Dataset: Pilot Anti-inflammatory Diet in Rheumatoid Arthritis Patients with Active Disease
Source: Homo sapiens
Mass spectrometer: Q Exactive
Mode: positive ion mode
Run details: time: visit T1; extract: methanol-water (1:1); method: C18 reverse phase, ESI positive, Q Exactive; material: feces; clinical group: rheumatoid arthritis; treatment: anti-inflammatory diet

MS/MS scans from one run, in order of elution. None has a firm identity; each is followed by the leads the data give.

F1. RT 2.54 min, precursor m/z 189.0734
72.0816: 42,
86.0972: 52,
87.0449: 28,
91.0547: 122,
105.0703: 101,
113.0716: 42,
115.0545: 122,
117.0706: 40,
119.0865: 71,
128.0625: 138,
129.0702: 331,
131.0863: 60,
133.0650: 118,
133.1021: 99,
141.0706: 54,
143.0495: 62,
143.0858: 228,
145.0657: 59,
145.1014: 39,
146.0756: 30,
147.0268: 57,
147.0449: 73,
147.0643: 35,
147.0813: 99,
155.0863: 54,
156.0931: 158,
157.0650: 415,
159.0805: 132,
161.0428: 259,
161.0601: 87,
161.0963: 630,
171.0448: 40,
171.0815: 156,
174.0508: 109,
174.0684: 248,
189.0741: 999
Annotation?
Best ion formula, uncertain: C12H13S+. May be an in-source fragment.

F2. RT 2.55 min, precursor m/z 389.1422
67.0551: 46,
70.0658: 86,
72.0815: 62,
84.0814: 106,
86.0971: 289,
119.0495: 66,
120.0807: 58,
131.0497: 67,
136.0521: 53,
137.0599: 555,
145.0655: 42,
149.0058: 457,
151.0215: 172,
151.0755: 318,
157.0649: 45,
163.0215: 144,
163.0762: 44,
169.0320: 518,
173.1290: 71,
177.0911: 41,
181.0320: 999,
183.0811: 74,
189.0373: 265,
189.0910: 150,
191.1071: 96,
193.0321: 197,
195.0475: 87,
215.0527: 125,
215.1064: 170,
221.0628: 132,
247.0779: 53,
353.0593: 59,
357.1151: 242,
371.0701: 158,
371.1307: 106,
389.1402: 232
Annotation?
Low-mass fragments fit 173.1290 C8H17N2O2+, 137.0599 C8H9O2+, 120.0807 C8H10N+, 84.0814 C5H10N+. No formula scored well. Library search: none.

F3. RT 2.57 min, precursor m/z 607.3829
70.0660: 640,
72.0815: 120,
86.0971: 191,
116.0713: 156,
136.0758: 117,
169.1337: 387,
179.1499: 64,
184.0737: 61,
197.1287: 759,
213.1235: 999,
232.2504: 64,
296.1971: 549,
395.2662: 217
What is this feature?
Tentatively CC(C)C(NC(=O)C1CCCN1)C(=O)NC(C(=O)NC(C(=O)N1CCCC1C(=O)N1CCCC1C(=O)O)C(C)C)C(C)C or a related isomer (C30H50N6O7, [M+H]+). Class: Polypeptides. (p = 0.61).
Candidates for C30H50N6O7 [M+H]+, with the chance of each: CC(C)C(NC(=O)C1CCCN1)C(=O)NC(C(=O)NC(C(=O)N1CCCC1C(=O)N1CCCC1C(=O)O)C(C)C)C(C)C, p=61%; something else, p=39%
Peak assignments: 70.0660 = C4H8N+; 72.0815 = C4H10N+; 86.0971 = C5H12N+; 116.0713 = C5H10NO2+; 136.0758 = C8H10NO+; 169.1337 = C9H17N2O+; 179.1499 = C6H19N4O2+; 197.1287 = C10H17N2O2+; 213.1235 = C10H17N2O3+; 232.2504 = C11H30N5+; 296.1971 = C15H26N3O3+; 395.2662 = C20H35N4O4+

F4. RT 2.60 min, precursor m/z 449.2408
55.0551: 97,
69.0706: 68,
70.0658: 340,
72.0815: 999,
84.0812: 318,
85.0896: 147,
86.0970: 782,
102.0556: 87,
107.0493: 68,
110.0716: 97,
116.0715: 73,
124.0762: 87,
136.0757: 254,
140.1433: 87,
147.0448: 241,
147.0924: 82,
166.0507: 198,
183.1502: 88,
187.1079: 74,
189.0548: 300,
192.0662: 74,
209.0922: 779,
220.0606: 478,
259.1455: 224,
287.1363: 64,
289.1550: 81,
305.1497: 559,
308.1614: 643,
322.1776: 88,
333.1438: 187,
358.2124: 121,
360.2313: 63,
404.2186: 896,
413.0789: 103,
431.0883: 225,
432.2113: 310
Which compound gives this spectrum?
Ion C22H33N4O6+, likely [M+H]+ of C22H32N4O6; structure open. Class: Carboxylic acids and derivatives. (p = 0.81).
Peak assignments: 55.0551 = C4H7+; 69.0706 = C5H9+; 70.0658 = C4H8N+; 72.0815 = C4H10N+; 84.0812 = C5H10N+; 86.0970 = C5H12N+; 102.0556 = C4H8NO2+; 107.0493 = C7H7O+; 110.0716 = C5H8N3+; 116.0715 = C5H10NO2+; 124.0762 = C7H10NO+; 136.0757 = C8H10NO+; 140.1433 = C9H18N+; 147.0448 = C9H7O2+; 147.0924 = C9H11N2+; 166.0507 = C8H8NO3+; 183.1502 = C10H19N2O+; 187.1079 = C8H15N2O3+; 189.0548 = C11H9O3+; 192.0662 = C10H10NO3+; 209.0922 = C10H13N2O3+; 220.0606 = C11H10NO4+; 259.1455 = C15H19N2O2+; 287.1363 = C11H19N4O5+; 289.1550 = C16H21N2O3+; 305.1497 = C16H21N2O4+; 308.1614 = C15H22N3O4+; 322.1776 = C16H24N3O4+; 358.2124 = C20H28N3O3+; 404.2186 = C21H30N3O5+

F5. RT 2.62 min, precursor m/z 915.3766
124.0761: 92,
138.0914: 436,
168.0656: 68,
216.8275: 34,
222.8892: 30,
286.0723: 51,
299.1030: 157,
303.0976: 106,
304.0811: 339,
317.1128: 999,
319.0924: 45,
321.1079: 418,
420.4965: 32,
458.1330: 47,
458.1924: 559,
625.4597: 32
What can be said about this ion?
The ion at 458.1924 would be the monomer if this is a proton-bound dimer. Low-mass fragments fit 168.0656 C8H10NO3+, 138.0914 C8H12NO+, 124.0761 C7H10NO+. No formula scored well. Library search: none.

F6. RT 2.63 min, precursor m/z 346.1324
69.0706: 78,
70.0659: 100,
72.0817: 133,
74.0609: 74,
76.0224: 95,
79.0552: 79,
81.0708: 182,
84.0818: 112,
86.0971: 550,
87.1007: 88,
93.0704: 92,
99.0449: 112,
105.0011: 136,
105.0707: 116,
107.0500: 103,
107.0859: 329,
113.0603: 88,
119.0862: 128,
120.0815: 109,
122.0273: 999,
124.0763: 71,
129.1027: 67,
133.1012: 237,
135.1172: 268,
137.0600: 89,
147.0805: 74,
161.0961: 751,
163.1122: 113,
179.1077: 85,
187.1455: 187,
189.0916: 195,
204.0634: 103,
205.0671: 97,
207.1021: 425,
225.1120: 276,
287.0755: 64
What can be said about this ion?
Low-mass fragments fit 163.1122 C11H15O+, 161.0961 C11H13O+, 147.0805 C10H11O+, 137.0600 C8H9O2+, 135.1172 C10H15+, 133.1012 C10H13+, 129.1027 C6H13N2O+, 124.0763 C7H10NO+, 120.0815 C8H10N+, 119.0862 C9H11+, 113.0603 C6H9O2+, 107.0859 C8H11+, 93.0704 C7H9+, 86.0971 C5H12N+. Often a marker: 86.0971 (leucine or isoleucine immonium); isomers are possible. Formula candidates: C15H24NO6S+, score 0.43. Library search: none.

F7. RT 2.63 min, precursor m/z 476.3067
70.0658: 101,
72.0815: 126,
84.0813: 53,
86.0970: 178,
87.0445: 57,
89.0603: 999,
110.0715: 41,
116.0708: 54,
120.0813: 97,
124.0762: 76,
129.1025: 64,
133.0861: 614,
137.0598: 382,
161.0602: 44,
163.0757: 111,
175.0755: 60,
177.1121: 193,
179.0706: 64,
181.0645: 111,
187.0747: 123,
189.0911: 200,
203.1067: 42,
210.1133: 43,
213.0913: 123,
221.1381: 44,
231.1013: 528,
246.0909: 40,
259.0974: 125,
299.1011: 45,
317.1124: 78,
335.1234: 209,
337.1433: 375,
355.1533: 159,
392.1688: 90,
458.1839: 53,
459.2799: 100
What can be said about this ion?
Likely decaethylene glycol, OCCOCCOCCOCCOCCOCCOCCOCCOCCOCCO (C20H42O11, [M+NH4]+). Class: Organooxygen compounds. (p = 0.85).
Candidates for C20H42O11 [M+NH4]+, with the chance of each: decaethylene glycol, OCCOCCOCCOCCOCCOCCOCCOCCOCCOCCO, p=85%; something else, p=15%
Peak assignments: 87.0445 = C4H7O2+; 89.0603 = C4H9O2+ from *CCOCCO; 133.0861 = C6H13O3+ from *CCOCCOCCO; 137.0598 = C8H9O2+; 161.0602 = C10H9O2+; 163.0757 = C10H11O2+; 175.0755 = C11H11O2+; 177.1121 = C8H17O4+ from *CCOCCOCCOCCO; 179.0706 = C10H11O3+; 181.0645 = C13H9O+; 189.0911 = C12H13O2+; 203.1067 = C13H15O2+; 210.1133 = C11H16NO3+; 213.0913 = C14H13O2+; 221.1381 = C10H21O5+ from *CCOCCOCCOCCOCCO; 231.1013 = C14H15O3+; 459.2799 = C20H43O11+

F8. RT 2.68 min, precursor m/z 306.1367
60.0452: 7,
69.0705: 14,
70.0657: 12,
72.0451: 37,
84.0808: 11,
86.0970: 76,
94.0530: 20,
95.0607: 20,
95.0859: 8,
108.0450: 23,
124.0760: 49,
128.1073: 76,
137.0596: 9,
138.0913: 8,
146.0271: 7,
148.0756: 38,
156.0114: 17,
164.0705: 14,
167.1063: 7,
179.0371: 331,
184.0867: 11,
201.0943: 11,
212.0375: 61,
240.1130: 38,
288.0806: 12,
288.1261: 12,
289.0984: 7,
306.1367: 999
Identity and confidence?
Ion C16H21ClN3O+, likely [M+H]+ of C16H20ClN3O; structure open. (p = 0.85).
Candidates for C16H20ClN3O [M+H]+, with the chance of each: CC(=O)NCCCC(C)Nc1ccnc2cc(Cl)ccc12, p=19%; CC(C)N1CCOCC1c1nc(-c2cccc(Cl)c2)c[nH]1, p=3%; something else, p=78%
Peak assignments: 69.0705 = C5H9+; 72.0451 = C3H6NO+; 86.0970 = C5H12N+; 95.0607 = C5H7N2+; 108.0450 = C6H6NO+; 124.0760 = C7H10NO+; 128.1073 = C7H14NO+; 148.0756 = C9H10NO+; 179.0371 = C9H8ClN2+; 306.1367 = C16H21ClN3O+ (precursor)

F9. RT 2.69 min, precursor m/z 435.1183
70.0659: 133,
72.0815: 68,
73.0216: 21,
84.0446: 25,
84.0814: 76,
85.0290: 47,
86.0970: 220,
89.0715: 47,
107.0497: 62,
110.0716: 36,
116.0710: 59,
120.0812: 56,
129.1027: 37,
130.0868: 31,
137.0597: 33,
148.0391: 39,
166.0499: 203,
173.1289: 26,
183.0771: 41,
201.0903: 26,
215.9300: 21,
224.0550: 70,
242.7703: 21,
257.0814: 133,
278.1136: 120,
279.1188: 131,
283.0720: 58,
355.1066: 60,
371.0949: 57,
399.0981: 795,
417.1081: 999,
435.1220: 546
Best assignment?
Mass differences fit H2O to 417.1081, 2 H2O to 399.0981. Low-mass fragments fit 166.0499 C8H8NO3+, 120.0812 C8H10N+, 116.0710 C5H10NO2+, 107.0497 C7H7O+, 86.0970 C5H12N+, 84.0814 C5H10N+. Often a marker: 86.0970 (leucine or isoleucine immonium); isomers are possible. Formula candidates: C15H23N4O9S+, score 0.50. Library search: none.

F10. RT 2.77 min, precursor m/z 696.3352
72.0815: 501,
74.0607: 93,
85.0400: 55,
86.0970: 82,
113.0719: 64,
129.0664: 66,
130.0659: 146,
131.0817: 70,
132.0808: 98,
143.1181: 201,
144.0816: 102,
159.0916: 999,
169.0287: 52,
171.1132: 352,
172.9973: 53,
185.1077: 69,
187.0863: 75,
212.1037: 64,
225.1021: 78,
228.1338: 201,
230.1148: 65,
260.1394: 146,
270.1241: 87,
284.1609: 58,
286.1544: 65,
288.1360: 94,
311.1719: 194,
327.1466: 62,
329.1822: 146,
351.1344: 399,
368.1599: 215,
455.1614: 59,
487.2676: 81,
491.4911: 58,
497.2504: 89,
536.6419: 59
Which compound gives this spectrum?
Ion C34H46N7O9+, likely [M+H]+ of C34H45N7O9; structure open. (p = 0.70).
Candidates for C34H45N7O9 [M+H]+, with the chance of each: CC(NC(=O)C(N)C(C)C)C(=O)NCC(=O)NC(C(=O)NC(Cc1c[nH]c2ccccc12)C(=O)NC(Cc1ccc(O)cc1)C(=O)O)C(C)O, p=19%; CC(C)C(NC(=O)C(Cc1ccc(O)cc1)NC(=O)C(Cc1c[nH]c2ccccc12)NC(=O)C(N)C(C)O)C(=O)NC(CCC(N)=O)C(=O)O, p=5%; something else, p=76%
Peak assignments: 72.0815 = C4H10N+; 74.0607 = C3H8NO+; 85.0400 = C3H5N2O+; 86.0970 = C5H12N+; 113.0719 = C5H9N2O+; 129.0664 = C5H9N2O2+; 130.0659 = C9H8N+; 131.0817 = C5H11N2O2+; 132.0808 = C9H10N+; 143.1181 = C7H15N2O+; 144.0816 = C10H10N+; 159.0916 = C10H11N2+; 171.1132 = C8H15N2O2+; 185.1077 = C12H13N2+; 187.0863 = C11H11N2O+; 212.1037 = C9H14N3O3+; 225.1021 = C14H13N2O+; 260.1394 = C14H18N3O2+; 270.1241 = C15H16N3O2+; 284.1609 = C13H22N3O4+; 311.1719 = C14H23N4O4+; 327.1466 = C17H19N4O3+; 351.1344 = C20H19N2O4+; 368.1599 = C18H20N6O3+•; 487.2676 = C24H35N6O5+

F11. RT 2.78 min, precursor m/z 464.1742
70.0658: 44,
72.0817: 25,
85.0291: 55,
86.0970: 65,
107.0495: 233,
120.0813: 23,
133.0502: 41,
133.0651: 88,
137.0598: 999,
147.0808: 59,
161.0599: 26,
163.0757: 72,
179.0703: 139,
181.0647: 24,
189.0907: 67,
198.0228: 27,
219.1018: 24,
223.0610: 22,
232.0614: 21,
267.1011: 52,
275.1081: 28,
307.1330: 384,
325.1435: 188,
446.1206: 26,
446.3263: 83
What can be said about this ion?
Low-mass fragments fit 107.0495 C7H7O+, 86.0970 C5H12N+. No formula scored well. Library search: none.

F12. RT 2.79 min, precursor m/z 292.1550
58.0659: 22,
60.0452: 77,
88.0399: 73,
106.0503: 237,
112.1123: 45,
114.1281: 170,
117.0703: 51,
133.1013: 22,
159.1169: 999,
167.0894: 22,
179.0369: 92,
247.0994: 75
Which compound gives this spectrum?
Ion C16H22NO4+, likely [M+H]+ of C16H21NO4; structure open. (p = 0.80).
Peak assignments: 60.0452 = C2H6NO+; 88.0399 = C3H6NO2+; 106.0503 = C3H8NO3+; 112.1123 = C7H14N+; 114.1281 = C7H16N+; 117.0703 = C9H9+; 159.1169 = C12H15+

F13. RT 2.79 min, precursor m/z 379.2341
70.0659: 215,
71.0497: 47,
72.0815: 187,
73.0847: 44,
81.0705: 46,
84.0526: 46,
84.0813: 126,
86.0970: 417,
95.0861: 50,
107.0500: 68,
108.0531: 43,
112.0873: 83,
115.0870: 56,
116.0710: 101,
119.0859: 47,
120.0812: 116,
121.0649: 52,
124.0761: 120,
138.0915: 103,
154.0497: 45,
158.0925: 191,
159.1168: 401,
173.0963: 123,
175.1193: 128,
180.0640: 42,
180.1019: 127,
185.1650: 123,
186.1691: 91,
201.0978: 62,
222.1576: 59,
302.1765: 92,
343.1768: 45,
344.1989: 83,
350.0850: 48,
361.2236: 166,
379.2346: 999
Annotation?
Ion C19H31N4O4+, likely [M+H]+ of C19H30N4O4; structure open. (p = 0.77).
Peak assignments: 70.0659 = C4H8N+; 71.0497 = C4H7O+; 72.0815 = C4H10N+; 81.0705 = C6H9+; 84.0813 = C5H10N+; 86.0970 = C5H12N+; 95.0861 = C7H11+; 107.0500 = C7H7O+; 112.0873 = C5H10N3+; 115.0870 = C5H11N2O+; 116.0710 = C5H10NO2+; 119.0859 = C9H11+; 120.0812 = C8H10N+; 121.0649 = C8H9O+; 124.0761 = C7H10NO+; 138.0915 = C8H12NO+; 154.0497 = C7H8NO3+; 158.0925 = C6H12N3O2+; 159.1168 = C12H15+; 173.0963 = C12H13O+; 175.1193 = C6H15N4O2+; 180.1019 = C10H14NO2+; 185.1650 = C10H21N2O+; 201.0978 = C7H13N4O3+; 302.1765 = C18H24NO3+; 361.2236 = C19H29N4O3+; 379.2346 = C19H31N4O4+ (precursor)

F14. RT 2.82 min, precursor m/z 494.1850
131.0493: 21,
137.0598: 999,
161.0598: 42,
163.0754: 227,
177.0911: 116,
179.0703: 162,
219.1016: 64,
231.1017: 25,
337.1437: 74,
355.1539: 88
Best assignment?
Formula candidates: C24H32NO8S+, score 0.13. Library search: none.

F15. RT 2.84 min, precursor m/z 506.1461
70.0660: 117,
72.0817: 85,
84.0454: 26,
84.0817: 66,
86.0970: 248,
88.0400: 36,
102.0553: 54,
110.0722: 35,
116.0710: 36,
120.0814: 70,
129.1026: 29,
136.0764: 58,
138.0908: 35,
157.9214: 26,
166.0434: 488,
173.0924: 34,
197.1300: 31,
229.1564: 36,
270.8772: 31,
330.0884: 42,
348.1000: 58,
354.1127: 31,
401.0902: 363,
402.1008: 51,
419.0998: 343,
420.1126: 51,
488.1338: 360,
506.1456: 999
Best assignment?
Low-mass fragments fit 173.0924 C7H13N2O3+, 136.0764 C8H10NO+, 129.1026 C6H13N2O+, 120.0814 C8H10N+, 116.0710 C5H10NO2+, 102.0553 C4H8NO2+, 86.0970 C5H12N+. Often a marker: 86.0970 (leucine or isoleucine immonium); isomers are possible. No formula scored well. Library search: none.
